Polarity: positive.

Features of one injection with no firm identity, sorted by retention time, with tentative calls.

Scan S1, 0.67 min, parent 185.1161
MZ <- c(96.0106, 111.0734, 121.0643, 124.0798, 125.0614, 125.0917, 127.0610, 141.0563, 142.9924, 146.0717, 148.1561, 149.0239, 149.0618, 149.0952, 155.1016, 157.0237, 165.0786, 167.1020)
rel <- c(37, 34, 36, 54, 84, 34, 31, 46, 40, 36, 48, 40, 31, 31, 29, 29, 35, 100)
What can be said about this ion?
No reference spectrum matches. No confident formula. Losses from the precursor: 2 H2O to 149.0952.

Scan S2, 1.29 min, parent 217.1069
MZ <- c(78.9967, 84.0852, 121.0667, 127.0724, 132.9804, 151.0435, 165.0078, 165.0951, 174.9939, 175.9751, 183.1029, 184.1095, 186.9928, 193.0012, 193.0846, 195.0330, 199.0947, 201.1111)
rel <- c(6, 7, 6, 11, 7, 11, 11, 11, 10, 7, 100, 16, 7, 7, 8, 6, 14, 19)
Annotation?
Tentative composition C10H17O5+. This ion alone may not settle the call.

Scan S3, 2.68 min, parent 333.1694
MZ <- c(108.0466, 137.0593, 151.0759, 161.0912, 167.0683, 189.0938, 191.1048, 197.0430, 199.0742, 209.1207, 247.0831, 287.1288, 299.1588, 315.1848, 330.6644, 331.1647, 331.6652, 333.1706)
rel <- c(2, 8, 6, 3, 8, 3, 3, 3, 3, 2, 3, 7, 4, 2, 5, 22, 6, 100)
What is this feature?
Tentative composition C19H25O5+.

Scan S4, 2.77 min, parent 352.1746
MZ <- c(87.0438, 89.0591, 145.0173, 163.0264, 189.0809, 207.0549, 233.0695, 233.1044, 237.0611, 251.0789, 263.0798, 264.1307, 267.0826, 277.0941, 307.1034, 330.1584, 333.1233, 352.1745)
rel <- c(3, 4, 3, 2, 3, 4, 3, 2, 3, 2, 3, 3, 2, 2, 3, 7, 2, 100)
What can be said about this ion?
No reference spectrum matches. No confident formula. Fragments with one fitting formula: 89.0591 C4H9O2+, 87.0438 C4H7O2+. Possible markers: 89.0591 (polyethylene glycol unit).

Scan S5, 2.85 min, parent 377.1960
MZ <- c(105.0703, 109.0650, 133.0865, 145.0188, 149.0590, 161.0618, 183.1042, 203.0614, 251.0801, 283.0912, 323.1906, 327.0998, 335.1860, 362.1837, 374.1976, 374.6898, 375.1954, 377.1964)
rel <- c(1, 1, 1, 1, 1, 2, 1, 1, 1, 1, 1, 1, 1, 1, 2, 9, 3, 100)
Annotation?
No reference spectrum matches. No confident formula. Losses from the precursor: C2H2O to 335.1860. Fragments with one fitting formula: 109.0650 C7H9O+, 105.0703 C8H9+.

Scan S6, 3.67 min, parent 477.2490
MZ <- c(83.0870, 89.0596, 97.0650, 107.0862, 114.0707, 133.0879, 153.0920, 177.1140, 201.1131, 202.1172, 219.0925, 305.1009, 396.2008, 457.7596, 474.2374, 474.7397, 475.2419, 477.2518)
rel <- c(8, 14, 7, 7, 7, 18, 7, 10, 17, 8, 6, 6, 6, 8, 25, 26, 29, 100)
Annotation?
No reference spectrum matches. No confident formula. Fragments with one fitting formula: 97.0650 C6H9O+, 89.0596 C4H9O2+. Possible markers: 89.0596 (polyethylene glycol unit).

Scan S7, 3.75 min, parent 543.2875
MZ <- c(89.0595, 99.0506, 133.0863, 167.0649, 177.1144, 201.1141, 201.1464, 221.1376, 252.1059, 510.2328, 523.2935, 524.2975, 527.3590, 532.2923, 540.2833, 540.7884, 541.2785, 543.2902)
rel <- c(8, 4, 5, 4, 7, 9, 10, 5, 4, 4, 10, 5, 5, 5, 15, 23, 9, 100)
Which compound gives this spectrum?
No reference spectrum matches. No confident formula. Fragments with one fitting formula: 133.0863 C6H13O3+, 89.0595 C4H9O2+. Possible markers: 133.0863 (polyethylene glycol unit), 89.0595 (polyethylene glycol unit).

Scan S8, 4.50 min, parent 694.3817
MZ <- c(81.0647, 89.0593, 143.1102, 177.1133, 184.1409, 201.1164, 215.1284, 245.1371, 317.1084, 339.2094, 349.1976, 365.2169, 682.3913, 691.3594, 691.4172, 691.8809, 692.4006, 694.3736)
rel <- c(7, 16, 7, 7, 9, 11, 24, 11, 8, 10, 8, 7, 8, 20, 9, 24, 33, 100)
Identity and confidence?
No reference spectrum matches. No confident formula. Fragments with one fitting formula: 89.0593 C4H9O2+. Possible markers: 89.0593 (polyethylene glycol unit).

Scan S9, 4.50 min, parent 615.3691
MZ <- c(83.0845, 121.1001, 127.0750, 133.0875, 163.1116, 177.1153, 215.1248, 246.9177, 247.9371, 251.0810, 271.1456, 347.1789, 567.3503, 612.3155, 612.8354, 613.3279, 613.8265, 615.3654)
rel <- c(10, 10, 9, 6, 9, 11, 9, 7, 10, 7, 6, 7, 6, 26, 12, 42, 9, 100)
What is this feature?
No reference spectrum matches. No confident formula. Fragments with one fitting formula: 163.1116 C11H15O+, 127.0750 C7H11O2+.

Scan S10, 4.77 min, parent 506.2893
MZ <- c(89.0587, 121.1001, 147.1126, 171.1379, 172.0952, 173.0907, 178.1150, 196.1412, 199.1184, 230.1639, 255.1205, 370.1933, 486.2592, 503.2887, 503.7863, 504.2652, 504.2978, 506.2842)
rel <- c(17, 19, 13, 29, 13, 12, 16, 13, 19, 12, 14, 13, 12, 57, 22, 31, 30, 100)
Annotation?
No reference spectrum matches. No confident formula. Fragments with one fitting formula: 171.1379 C10H19O2+, 147.1126 C6H15N2O2+.

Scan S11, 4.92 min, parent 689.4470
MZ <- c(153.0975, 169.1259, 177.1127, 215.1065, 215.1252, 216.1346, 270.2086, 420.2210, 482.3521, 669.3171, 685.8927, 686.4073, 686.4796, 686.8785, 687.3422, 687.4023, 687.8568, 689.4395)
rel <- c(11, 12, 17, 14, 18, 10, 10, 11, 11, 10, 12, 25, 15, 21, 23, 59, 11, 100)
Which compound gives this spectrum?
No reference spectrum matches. No confident formula.

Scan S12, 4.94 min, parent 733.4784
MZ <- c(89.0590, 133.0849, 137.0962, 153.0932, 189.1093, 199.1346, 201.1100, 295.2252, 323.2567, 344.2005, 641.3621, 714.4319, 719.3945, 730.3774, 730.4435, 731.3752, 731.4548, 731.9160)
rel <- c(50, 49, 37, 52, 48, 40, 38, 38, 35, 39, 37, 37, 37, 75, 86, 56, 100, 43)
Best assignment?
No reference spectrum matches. No confident formula. Fragments with one fitting formula: 137.0962 C9H13O+, 89.0590 C4H9O2+. Possible markers: 89.0590 (polyethylene glycol unit).

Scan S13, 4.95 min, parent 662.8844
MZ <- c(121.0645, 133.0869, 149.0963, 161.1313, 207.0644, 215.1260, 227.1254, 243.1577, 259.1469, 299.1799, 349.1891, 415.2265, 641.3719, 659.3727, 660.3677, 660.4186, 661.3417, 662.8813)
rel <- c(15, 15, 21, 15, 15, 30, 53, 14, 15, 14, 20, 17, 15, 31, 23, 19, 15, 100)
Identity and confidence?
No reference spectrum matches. No confident formula. Fragments with one fitting formula: 149.0963 C10H13O+, 121.0645 C8H9O+.

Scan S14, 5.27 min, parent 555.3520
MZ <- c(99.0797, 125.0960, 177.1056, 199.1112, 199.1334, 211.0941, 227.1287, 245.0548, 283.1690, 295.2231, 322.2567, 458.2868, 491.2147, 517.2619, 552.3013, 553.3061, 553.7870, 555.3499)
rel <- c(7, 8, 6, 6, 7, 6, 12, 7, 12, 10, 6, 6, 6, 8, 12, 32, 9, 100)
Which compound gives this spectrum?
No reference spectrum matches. No confident formula. Fragments with one fitting formula: 125.0960 C8H13O+.

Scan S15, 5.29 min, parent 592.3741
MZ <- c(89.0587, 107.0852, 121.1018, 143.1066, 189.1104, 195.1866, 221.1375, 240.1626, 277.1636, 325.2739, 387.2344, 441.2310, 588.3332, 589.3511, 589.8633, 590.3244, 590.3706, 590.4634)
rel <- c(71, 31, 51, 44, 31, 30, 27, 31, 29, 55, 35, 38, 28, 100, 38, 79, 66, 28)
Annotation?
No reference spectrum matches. No confident formula. Fragments with one fitting formula: 143.1066 C8H15O2+, 107.0852 C8H11+.
